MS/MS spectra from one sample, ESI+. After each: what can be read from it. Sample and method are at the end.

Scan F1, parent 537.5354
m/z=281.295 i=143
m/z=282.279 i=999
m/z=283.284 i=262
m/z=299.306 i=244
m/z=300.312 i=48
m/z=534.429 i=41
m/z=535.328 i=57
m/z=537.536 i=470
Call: Tentatively N-[2-(hexadecanoylamino)ethyl]hexadecanamide, CCCCCCCCCCCCCCCC(=O)NCCNC(=O)CCCCCCCCCCCCCCC or a related isomer (C34H68N2O2, [M+H]+). This scan alone may not settle the call. Retention time: 10.4 min.
Peak formulas, by exact mass: 537.536: C34H69N2O2+ precursor; 299.306: C18H39N2O+; 282.279: C18H36NO+; 281.295: C18H37N2+
Candidates for C34H68N2O2 [M+H]+, with the chance of each: N-[2-(hexadecanoylamino)ethyl]hexadecanamide, CCCCCCCCCCCCCCCC(=O)NCCNC(=O)CCCCCCCCCCCCCCC, p=70%; none of these, p=30%

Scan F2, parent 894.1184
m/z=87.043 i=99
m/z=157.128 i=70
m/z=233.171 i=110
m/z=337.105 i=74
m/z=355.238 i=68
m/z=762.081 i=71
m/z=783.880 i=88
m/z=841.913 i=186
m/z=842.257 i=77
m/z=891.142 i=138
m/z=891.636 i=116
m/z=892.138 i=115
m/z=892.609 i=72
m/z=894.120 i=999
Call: Small ions: 87.043 C4H7O2+. Retention time: 10.1 min.

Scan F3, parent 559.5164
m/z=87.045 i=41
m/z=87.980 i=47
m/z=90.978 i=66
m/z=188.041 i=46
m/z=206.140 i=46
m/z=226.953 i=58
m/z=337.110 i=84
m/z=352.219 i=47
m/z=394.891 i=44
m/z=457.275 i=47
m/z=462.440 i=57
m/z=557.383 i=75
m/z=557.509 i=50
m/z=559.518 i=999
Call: Ion formula C34H68N2NaO2+; adduct and structure open. This ion alone may not settle the call. Retention time: 10.3 min.

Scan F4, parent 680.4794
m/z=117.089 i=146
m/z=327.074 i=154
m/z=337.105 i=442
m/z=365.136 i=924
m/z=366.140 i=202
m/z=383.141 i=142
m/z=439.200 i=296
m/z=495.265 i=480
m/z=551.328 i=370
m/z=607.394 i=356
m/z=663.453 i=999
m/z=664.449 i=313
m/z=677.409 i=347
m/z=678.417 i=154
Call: Ion formula probably C42H67NO4P+. Retention time: 10.2 min.

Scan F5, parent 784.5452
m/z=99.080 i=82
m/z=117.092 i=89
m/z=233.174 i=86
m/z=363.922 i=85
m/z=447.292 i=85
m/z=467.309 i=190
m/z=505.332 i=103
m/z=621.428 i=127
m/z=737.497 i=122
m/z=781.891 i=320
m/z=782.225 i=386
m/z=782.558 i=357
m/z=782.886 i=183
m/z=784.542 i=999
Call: Not annotated. Retention time: 10.0 min.

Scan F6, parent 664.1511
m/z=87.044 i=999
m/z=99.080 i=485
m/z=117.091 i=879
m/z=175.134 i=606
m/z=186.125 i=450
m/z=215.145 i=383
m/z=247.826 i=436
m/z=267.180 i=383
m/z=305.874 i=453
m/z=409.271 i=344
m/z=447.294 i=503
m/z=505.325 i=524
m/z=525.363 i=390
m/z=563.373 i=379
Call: Small ions: 117.091 C6H13O2+, 87.044 C4H7O2+. Retention time: 10.0 min.

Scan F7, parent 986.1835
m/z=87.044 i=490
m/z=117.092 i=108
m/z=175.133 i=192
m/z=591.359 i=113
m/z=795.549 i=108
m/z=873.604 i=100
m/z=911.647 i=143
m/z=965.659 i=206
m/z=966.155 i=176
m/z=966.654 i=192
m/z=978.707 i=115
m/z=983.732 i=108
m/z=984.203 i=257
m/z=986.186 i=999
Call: Small ions: 87.044 C4H7O2+. Retention time: 10.0 min.

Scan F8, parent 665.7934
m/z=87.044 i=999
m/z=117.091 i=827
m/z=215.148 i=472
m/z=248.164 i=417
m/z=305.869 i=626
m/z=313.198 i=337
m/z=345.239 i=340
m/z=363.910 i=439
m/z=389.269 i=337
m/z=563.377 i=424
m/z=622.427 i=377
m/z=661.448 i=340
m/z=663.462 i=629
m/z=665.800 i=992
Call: Likely inorganic or metal-containing ion. This scan alone may not settle the call. Retention time: 10.0 min.

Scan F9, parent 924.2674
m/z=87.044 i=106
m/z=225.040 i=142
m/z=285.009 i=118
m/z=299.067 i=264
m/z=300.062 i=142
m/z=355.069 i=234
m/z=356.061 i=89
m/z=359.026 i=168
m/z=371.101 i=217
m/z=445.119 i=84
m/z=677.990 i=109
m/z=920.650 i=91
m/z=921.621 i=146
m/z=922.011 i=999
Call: Likely siloxane background ion. This scan alone may not settle the call. Retention time: 9.9 min.

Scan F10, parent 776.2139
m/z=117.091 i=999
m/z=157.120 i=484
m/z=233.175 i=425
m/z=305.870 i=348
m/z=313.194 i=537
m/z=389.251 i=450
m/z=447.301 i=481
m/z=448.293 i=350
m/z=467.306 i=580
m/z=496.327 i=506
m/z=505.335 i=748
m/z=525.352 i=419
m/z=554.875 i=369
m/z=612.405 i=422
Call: Small ions: 117.091 C6H13O2+. Retention time: 9.8 min.

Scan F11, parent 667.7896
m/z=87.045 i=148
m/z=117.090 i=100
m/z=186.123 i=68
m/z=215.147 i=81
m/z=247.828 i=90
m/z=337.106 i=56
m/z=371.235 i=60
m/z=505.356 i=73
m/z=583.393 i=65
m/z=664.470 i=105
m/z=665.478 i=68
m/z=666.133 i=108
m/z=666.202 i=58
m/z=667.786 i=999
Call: Likely inorganic or metal-containing ion. This scan alone may not settle the call. Retention time: 9.9 min.

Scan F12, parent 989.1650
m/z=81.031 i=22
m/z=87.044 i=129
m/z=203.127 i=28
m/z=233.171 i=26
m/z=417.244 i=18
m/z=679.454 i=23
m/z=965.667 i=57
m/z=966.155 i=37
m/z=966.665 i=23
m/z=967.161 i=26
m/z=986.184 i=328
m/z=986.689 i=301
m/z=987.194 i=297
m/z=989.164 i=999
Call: Small ions: 87.044 C4H7O2+. Retention time: 10.0 min.

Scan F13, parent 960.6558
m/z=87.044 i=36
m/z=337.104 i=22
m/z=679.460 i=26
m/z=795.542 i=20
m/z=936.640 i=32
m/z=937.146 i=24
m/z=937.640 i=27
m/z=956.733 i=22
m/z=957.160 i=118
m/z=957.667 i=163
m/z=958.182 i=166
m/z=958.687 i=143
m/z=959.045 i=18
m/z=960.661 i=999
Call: Small ions: 87.044 C4H7O2+. Retention time: 9.8 min.

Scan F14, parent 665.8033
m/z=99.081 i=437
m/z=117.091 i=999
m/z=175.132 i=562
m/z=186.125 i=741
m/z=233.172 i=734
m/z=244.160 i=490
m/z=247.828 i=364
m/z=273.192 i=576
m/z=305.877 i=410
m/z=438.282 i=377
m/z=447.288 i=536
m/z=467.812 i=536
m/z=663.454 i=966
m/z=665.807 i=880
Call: Likely inorganic or metal-containing ion. This scan alone may not settle the call. Retention time: 9.9 min.

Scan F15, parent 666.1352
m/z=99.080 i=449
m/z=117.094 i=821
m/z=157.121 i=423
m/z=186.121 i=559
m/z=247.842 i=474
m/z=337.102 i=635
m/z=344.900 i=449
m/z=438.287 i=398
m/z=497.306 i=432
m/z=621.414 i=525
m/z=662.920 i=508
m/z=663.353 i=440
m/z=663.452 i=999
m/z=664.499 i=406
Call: Ion formula probably C21H30N7O14P2+. This scan alone may not settle the call. Much of the strong signal is not assigned to this ion. Retention time: 9.9 min.

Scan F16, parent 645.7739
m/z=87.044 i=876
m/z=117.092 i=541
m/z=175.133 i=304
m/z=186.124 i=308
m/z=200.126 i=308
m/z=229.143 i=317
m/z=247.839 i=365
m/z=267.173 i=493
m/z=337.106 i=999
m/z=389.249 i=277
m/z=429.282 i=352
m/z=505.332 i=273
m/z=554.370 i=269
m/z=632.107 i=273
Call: Small ions: 117.092 C6H13O2+, 87.044 C4H7O2+. Retention time: 9.9 min.

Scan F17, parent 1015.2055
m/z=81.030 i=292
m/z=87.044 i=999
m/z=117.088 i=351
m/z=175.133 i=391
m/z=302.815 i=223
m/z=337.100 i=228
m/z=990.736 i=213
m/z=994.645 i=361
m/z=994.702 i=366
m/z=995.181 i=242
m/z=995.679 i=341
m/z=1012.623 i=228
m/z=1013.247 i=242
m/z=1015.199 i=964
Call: Small ions: 87.044 C4H7O2+. Retention time: 10.2 min.

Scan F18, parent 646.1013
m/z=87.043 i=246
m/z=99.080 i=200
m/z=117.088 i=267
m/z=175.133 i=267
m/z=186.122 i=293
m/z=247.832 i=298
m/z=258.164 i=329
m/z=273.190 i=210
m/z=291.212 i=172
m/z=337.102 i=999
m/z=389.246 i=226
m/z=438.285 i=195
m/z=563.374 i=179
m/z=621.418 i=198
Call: Ion formula probably C25H29BrN9O3S2+. Retention time: 9.8 min.
Peak formulas, by exact mass: 389.246: C23H29N6+; 175.133: C9H19O3+; 99.080: C6H11O+

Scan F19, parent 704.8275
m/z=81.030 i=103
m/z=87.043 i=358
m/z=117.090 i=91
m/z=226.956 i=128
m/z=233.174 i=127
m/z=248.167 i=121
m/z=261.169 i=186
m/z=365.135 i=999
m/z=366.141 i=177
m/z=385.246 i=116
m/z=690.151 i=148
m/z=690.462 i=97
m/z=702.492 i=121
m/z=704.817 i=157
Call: Small ions: 87.043 C4H7O2+. Retention time: 10.4 min.

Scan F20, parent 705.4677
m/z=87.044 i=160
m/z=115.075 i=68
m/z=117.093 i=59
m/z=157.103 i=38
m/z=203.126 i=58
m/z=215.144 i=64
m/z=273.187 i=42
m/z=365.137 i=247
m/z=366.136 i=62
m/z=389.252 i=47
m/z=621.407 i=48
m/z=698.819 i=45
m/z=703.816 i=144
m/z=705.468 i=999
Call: Small ions: 87.044 C4H7O2+. Retention time: 10.5 min.

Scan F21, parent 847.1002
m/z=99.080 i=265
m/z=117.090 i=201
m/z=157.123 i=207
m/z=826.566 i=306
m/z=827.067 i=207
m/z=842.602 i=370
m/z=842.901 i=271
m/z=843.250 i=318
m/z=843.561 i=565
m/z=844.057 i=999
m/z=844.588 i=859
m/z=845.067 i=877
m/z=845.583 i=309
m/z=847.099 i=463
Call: Small ions: 157.123 C9H17O2+. Retention time: 9.8 min.

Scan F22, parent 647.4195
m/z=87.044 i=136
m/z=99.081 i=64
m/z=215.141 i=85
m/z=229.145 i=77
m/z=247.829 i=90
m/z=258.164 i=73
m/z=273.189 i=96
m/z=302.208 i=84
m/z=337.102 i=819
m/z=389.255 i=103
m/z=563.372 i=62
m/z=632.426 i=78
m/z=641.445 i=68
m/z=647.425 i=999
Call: Small ions: 99.081 C6H11O+, 87.044 C4H7O2+. Retention time: 9.8 min.

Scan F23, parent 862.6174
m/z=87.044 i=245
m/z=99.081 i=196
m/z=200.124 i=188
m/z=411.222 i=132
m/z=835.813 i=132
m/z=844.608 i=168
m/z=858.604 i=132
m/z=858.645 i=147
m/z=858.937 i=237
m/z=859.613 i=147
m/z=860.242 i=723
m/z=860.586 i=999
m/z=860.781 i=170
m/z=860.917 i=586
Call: Losses from the precursor: H2O to 844.608. Small ions: 99.081 C6H11O+, 87.044 C4H7O2+. Retention time: 9.8 min.

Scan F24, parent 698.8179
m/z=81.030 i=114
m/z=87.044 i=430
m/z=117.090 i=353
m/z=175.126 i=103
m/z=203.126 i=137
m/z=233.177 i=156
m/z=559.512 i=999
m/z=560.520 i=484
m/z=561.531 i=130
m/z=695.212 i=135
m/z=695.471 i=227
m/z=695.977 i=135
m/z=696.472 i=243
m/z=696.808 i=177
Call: Small ions: 87.044 C4H7O2+. Retention time: 10.5 min.

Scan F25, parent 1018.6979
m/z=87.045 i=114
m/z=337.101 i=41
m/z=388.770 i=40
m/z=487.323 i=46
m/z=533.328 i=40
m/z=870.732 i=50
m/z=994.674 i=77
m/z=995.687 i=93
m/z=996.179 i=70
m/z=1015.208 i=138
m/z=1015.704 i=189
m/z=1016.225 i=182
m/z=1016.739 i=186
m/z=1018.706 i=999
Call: Small ions: 87.045 C4H7O2+. Retention time: 10.2 min.

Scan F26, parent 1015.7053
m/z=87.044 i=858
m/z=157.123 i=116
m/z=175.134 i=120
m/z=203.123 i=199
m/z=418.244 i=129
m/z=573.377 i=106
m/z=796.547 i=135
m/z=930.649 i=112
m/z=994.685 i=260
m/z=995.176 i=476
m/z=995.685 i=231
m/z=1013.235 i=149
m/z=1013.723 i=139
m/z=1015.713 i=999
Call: Small ions: 157.123 C9H17O2+, 87.044 C4H7O2+. Retention time: 10.2 min.

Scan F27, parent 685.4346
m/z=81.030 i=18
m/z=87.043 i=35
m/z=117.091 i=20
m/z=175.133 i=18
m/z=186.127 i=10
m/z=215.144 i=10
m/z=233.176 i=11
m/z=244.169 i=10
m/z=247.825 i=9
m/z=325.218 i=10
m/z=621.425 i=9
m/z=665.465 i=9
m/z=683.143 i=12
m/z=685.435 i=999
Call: Ion formula probably C42H63NaO4P+. This ion alone may not settle the call. Retention time: 10.2 min.

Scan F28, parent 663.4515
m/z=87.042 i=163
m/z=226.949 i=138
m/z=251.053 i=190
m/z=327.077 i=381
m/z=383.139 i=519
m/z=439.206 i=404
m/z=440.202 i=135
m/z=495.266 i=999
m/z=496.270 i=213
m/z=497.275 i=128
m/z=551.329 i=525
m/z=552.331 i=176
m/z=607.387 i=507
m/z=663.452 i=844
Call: Likely Tris(2,4-di-tert-butylphenyl)phosphate, CC(C)(C)c1ccc(OP(=O)(Oc2ccc(C(C)(C)C)cc2C(C)(C)C)Oc2ccc(C(C)(C)C)cc2C(C)(C)C)c(C(C)(C)C)c1 or a close isomer (C42H63O4P, [M+H]+). Retention time: 10.2 min.
Peak formulas, by exact mass: 663.452: C42H64O4P+ precursor; 551.329: C34H48O4P+; 495.266: C30H40O4P+; 383.139: C22H24O4P+; 327.077: C18H16O4P+
Candidates for C42H63O4P [M+H]+, with the chance of each: Tris(2,4-di-tert-butylphenyl)phosphate, CC(C)(C)c1ccc(OP(=O)(Oc2ccc(C(C)(C)C)cc2C(C)(C)C)Oc2ccc(C(C)(C)C)cc2C(C)(C)C)c(C(C)(C)C)c1, p=28%; none of these, p=72%

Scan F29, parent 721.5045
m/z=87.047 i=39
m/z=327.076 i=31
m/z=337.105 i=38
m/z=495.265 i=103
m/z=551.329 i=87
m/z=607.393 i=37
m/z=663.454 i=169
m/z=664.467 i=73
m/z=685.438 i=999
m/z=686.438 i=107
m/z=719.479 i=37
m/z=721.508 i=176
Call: Ion formula probably C44H70N2O4P+. This ion alone may not settle the call. Much of the strong signal is not assigned to this ion. Retention time: 10.2 min.

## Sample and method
Organism or sample type: Homo sapiens
Mass spectrometer: maXis
Sample metadata: material: feces
Title: Danone fermentation study
Keywords: fecal, fermentation, fermented foods
MassIVE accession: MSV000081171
